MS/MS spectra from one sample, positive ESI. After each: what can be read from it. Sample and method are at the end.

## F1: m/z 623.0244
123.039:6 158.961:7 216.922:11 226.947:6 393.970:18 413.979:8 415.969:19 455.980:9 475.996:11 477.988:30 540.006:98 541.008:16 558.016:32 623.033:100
Likely inorganic or metal-containing ion. A better scan would help confirm this. Estimated probability 0.78. Eluted at 11.1 min.

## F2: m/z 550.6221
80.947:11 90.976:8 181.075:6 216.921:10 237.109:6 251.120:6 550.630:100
Likely inorganic or metal-containing ion. A better scan would help confirm this. Estimated probability 0.68. Eluted at 12.2 min.

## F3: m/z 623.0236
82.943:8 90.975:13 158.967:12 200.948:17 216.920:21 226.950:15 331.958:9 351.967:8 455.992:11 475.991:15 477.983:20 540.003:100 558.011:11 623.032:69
Likely inorganic or metal-containing ion. A better scan would help confirm this. Estimated probability 0.78. Eluted at 12.3 min.

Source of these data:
MS platform: maXis
Study design: Stool and serum metabolomes of patients with inflammatory bowel disease (Crohn's disease, ulcerative colitis) and healthy controls were profiled by untargeted LC-MS/MS. The design compares disease groups and sample types to find molecular signatures of Crohn's disease location and severity.
This injection: run type: blank
Study: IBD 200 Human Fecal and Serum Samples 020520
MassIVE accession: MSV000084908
